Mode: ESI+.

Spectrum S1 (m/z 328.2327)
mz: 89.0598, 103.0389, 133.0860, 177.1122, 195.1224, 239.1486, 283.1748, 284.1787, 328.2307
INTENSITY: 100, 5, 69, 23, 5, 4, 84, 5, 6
assignment: C4H9O2+, C4H7O3+, C6H13O3+ (loss of C8H21NO4), C8H17O4+ (loss of C6H17NO3), C8H19O5+ (loss of C6H15NO2), C10H23O6+ (loss of C4H11NO), C12H27O7+ (loss of C2H7N), -, precursor
Assignment: [M+NH4]+ of C14H30O7; best candidate, uncertain: CCOCCOCCOCCOCCOCCOCCO. Likely class: Organooxygen compounds. Eluted at 1.6 min.
Possible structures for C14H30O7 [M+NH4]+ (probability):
- 63% CCOCCOCCOCCOCCOCCOCCO
- 37% something else

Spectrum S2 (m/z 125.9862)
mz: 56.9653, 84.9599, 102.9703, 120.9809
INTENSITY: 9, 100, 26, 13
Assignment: Probably not a sample metabolite as such: calcium adduct ion, CaC3H4NO2+. Eluted at 1.6 min.

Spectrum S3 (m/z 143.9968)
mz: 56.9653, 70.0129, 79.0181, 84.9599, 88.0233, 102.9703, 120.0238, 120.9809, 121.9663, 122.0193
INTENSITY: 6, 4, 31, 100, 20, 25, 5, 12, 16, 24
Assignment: Likely inorganic or metal-containing ion. A better scan would help confirm this. Eluted at 1.7 min.

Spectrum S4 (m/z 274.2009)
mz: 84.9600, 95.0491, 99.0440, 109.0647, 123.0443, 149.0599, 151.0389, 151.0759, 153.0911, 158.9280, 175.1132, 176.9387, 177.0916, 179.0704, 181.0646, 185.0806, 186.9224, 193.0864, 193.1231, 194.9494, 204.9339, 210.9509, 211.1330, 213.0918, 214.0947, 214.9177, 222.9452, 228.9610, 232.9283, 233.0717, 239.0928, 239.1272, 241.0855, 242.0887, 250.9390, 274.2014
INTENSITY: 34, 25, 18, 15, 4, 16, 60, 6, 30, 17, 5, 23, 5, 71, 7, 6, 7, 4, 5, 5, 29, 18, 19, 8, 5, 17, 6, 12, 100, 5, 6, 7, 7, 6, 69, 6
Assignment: Best ion formula, uncertain: C14H28NO4+. A better scan would help confirm this. Much of the strong signal is not assigned to this ion. Eluted at 1.7 min.

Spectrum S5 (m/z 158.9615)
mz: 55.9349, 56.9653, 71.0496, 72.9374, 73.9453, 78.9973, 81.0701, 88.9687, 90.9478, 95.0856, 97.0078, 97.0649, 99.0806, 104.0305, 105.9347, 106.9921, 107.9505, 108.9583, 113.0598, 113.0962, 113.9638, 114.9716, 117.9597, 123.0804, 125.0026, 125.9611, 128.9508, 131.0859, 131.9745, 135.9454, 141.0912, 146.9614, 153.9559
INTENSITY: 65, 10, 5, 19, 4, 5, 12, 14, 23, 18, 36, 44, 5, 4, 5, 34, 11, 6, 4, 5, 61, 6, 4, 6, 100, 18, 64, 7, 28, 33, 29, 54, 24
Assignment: Likely inorganic or metal-containing ion. Eluted at 1.7 min.

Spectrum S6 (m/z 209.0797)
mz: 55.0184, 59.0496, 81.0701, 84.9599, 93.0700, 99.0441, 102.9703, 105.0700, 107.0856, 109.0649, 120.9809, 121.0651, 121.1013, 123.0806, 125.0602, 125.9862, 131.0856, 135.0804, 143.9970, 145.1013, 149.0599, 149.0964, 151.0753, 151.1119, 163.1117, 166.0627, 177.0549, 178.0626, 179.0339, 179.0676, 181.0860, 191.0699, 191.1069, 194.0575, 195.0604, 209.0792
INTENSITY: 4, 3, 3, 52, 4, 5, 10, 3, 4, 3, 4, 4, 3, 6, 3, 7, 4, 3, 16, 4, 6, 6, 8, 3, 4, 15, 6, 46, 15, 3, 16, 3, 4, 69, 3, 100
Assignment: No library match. No formula scored well. Losses from the precursor: CO to 181.0860. Low-mass fragments fit 149.0964 C10H13O+, 131.0856 C10H11+, 121.0651 C8H9O+, 107.0856 C8H11+, 93.0700 C7H9+, 55.0184 C3H3O+. Eluted at 1.8 min.

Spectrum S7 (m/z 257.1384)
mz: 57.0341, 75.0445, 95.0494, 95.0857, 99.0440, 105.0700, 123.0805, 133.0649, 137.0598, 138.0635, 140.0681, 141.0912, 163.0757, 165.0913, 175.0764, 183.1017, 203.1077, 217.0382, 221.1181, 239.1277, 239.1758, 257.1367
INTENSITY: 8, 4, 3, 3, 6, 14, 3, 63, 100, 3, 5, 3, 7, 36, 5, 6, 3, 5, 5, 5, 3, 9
assignment: C3H5O+, C3H7O2+ (loss of C10H14O3), -, -, C5H7O2+ (loss of C8H14O3), C8H9+ (loss of C5H12O5), -, C9H9O+ (loss of C4H12O4), C8H9O2+ (loss of C5H12O3), -, -, -, C10H11O2+ (loss of C3H10O3), C10H13O2+ (loss of C3H8O3), C11H11O2+ (loss of C2H10O3), C10H15O3+ (loss of C3H6O2), -, -, C13H17O3+ (loss of 2 H2O), C13H19O4+ (loss of H2O), -, precursor
Assignment: [M+H]+ of C13H20O5; best candidate, uncertain: 2-[4-(3-Hydroxypropyl)-2-methoxyphenoxy]-1,3-propanediol, COc1cc(CCCO)ccc1OC(CO)CO. Likely class: Phenol ethers. Eluted at 1.8 min.
Possible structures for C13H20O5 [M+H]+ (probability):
- 63% 2-[4-(3-Hydroxypropyl)-2-methoxyphenoxy]-1,3-propanediol, COc1cc(CCCO)ccc1OC(CO)CO
- 37% something else

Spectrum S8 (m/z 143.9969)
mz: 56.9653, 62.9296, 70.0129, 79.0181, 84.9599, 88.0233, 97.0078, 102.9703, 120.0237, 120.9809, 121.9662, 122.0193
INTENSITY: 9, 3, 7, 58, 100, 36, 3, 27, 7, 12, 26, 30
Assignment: Likely inorganic or metal-containing ion. A better scan would help confirm this. Eluted at 1.8 min.

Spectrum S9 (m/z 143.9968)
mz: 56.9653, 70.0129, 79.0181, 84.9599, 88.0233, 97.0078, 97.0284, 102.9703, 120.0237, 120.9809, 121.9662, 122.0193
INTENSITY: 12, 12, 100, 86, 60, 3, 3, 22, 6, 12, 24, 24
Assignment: Likely inorganic or metal-containing ion. A better scan would help confirm this. Eluted at 2.0 min.

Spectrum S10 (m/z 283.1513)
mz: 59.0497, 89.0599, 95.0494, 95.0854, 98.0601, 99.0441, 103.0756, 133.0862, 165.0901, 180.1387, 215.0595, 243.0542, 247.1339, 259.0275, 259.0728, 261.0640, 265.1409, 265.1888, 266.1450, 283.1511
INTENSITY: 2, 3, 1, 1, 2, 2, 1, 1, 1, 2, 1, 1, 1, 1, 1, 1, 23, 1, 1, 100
assignment: C3H7O+, C4H9O2+ (loss of C9H15NaO3), -, -, -, C5H7O2+ (loss of C8H17NaO3), -, C6H13O3+ (loss of C7H11NaO2), -, -, -, -, -, -, -, -, C13H22NaO4+ (loss of H2O), -, -, precursor
Assignment: Best ion formula, uncertain: C13H24NaO5+. A better scan would help confirm this. Eluted at 2.0 min.

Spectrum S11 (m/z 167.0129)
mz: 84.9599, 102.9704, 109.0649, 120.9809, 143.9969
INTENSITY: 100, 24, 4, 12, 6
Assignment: Likely inorganic or metal-containing ion. Eluted at 2.0 min.

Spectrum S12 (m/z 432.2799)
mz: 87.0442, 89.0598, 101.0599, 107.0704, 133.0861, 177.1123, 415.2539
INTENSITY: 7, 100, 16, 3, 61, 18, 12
assignment: C4H7O2+, C4H9O2+, C5H9O2+, -, C6H13O3+, C8H17O4+, C18H39O10+ (loss of NH3)
Assignment: [M+NH4]+ of C18H38O10, probably Nonaethylene glycol, OCCOCCOCCOCCOCCOCCOCCOCCOCCO. Likely class: Organooxygen compounds. Eluted at 2.2 min.
Possible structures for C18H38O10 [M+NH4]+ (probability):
- 87% Nonaethylene glycol, OCCOCCOCCOCCOCCOCCOCCOCCOCCO
- 13% something else

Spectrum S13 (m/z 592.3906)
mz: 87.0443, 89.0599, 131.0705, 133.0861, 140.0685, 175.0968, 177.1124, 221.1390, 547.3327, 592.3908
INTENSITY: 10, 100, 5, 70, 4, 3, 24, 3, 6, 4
assignment: C4H7O2+, C4H9O2+, C6H11O3+, C6H13O3+, -, -, C8H17O4+, -, C24H51O13+ (loss of C2H7N), precursor
Assignment: Ion C26H58NO13+, likely [M+NH4]+ of C26H54O13; structure open. Likely class: Organooxygen compounds. Eluted at 2.4 min.
Possible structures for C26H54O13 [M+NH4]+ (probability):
- 43% CCOCCOCCOCCOCCOCCOCCOCCOCCOCCOCCOCCOCCO
- 5% OCCOCCOCCOCCOCCOCCCCOCCOCCOCCOCCOCCOCCO
- 52% something else

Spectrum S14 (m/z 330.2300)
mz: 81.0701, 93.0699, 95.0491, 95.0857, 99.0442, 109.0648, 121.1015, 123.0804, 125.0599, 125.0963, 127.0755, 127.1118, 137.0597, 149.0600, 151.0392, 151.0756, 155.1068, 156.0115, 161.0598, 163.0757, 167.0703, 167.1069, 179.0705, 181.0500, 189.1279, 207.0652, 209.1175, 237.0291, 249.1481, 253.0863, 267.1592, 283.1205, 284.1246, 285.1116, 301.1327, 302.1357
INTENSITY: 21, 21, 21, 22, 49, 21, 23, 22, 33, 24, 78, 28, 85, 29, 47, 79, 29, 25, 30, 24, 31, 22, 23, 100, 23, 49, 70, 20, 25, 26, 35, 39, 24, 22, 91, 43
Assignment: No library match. No formula scored well. Low-mass fragments fit 121.1015 C9H13+, 95.0857 C7H11+, 93.0699 C7H9+, 81.0701 C6H9+. Eluted at 2.5 min.

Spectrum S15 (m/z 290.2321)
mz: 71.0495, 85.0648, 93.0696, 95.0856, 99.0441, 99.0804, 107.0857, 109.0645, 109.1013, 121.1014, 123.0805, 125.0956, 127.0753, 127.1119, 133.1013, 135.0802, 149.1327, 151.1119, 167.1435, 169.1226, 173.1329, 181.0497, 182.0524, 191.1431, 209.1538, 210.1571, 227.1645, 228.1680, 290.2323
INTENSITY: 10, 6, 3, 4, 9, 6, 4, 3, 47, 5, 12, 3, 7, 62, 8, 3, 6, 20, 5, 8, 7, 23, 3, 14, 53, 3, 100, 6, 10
assignment: C4H7O+, C5H9O+, -, -, C5H7O2+ (loss of C10H25NO2), C6H11O+ (loss of C9H21NO3), -, -, C8H13+ (loss of C7H19NO4), C9H13+ (loss of C6H19NO4), C8H11O+ (loss of C7H21NO3), -, C7H11O2+ (loss of C8H21NO2), C8H15O+ (loss of C7H17NO3), C10H13+ (loss of C5H19NO4), -, C11H17+ (loss of C4H15NO4), C10H15O+ (loss of C5H17NO3), -, -, C13H17+ (loss of C2H15NO4), -, -, C13H19O+ (loss of C2H13NO3), C13H21O2+ (loss of C2H11NO2), -, C13H23O3+ (loss of C2H9NO), -, precursor
Assignment: Ion C15H32NO4+, likely [M+NH4]+ of C15H28O4; structure open. Eluted at 2.5 min.

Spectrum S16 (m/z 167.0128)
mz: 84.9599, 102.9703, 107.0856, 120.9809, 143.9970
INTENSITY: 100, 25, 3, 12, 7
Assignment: Likely inorganic or metal-containing ion. Eluted at 2.5 min.

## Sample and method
Source: Homo sapiens
Instrument: Q Exactive
Study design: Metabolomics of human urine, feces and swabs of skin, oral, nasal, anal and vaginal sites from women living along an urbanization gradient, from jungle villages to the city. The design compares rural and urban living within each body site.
Sample: extract: ethanol-water (9:1); method: C18 positive ESI, Q Exactive; clinical group: healthy; material: nasal cavity
Study: Amerindians UrbanizationGradient
